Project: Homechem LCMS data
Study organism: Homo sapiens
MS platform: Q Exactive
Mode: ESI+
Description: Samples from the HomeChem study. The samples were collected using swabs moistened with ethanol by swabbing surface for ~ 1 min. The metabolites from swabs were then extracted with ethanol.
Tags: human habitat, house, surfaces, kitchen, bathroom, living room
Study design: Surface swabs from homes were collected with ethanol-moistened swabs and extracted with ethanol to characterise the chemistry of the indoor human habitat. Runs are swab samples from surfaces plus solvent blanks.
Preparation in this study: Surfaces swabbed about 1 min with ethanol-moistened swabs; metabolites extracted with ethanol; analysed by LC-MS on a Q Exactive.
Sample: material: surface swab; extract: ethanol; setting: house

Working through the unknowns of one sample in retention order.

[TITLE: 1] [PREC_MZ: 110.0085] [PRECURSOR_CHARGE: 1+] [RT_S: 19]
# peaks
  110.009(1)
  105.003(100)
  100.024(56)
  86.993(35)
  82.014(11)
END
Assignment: Likely magnesium adduct ion: MgC3H4NO2+.

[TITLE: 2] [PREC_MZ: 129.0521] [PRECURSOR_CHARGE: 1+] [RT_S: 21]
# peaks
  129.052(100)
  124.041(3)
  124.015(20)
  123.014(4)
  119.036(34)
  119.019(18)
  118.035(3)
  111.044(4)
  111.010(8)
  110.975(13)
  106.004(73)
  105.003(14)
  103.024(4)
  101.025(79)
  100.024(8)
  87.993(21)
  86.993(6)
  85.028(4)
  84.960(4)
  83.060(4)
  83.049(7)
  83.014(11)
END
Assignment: Fragments with one fitting formula: 85.028 C4H5O2+, 83.060 C4H7N2+.

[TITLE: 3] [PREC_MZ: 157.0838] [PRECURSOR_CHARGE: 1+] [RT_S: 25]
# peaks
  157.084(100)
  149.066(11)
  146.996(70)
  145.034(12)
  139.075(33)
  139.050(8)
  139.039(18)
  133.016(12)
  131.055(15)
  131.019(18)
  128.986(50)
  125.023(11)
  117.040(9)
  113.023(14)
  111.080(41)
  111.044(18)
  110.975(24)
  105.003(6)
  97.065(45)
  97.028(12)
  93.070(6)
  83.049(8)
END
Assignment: Fragments with one fitting formula: 111.044 C6H7O2+, 97.028 C5H5O2+, 83.049 C5H7O+.

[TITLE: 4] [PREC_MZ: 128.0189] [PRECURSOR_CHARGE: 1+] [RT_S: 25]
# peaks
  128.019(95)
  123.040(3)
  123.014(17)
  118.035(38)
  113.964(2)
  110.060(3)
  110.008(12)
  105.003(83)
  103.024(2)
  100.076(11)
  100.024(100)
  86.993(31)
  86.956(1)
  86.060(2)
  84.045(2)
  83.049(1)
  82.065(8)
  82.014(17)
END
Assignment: Likely magnesium adduct ion: MgC3H6NO3+.

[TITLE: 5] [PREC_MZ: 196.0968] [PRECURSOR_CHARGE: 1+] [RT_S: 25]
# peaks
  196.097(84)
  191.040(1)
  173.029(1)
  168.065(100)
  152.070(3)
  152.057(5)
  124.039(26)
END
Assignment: Likely formula C10H14NO3 ([M]+, ion C10H14NO3+).
Ranked candidates for C10H14NO3 [M]+: CCOC(=O)c1ccc[n+](CCO)c1 (in silico) (0.17) | CCOC(=O)c1cc[n+](CCO)cc1 (in silico) (0.04) | other (0.79)
Peaks: m/z 124.039 C6H6NO2+ (loss of C4H8O) | m/z 168.065 C8H10NO3+ (loss of C2H4) | m/z 196.097 precursor

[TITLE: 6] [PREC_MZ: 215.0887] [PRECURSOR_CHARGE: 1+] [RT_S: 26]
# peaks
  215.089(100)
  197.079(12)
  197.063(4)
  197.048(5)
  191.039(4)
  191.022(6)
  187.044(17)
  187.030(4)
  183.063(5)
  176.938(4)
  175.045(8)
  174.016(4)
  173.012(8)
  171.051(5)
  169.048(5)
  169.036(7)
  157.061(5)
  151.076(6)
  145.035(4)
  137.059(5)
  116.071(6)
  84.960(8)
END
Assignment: Ion formula probably C8H16NaO5+. The call may need more than this one scan.

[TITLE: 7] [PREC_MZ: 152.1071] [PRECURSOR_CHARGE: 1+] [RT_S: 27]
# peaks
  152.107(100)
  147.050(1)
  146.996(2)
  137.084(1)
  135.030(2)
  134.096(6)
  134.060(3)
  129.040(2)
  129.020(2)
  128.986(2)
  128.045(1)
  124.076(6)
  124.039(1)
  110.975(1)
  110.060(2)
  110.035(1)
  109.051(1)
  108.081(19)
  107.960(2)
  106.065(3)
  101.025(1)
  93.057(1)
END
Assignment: Likely formula C9H13NO ([M+H]+, ion C9H14NO+).
Peaks: m/z 106.065 C7H8N+ (loss of C2H6O) | m/z 108.081 C7H10N+ (loss of C2H4O) | m/z 110.060 C6H8NO+ (loss of C3H6) | m/z 124.076 C7H10NO+ (loss of C2H4) | m/z 134.096 C9H12N+ (loss of H2O) | m/z 152.107 precursor

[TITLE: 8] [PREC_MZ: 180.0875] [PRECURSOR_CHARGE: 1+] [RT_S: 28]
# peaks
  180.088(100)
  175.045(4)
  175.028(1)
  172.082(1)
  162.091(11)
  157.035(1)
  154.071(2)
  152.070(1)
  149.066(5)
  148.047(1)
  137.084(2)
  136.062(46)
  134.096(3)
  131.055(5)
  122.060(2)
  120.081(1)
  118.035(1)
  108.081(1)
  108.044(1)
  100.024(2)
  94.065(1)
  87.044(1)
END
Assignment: Ion formula probably C7H10N5O+.
Ranked candidates for C7H9N5O [M+H]+: 2-(6-aminopurin-9-yl)ethanol, Nc1ncnc2c1ncn2CCO (0.29) | 2-(6-imino-7H-purin-1-yl)ethanol, N=c1c2[nH]cnc2ncn1CCO (0.11) | other (0.60)
Peaks: m/z 136.062 C5H6N5+ (loss of C2H4O) | m/z 180.088 precursor
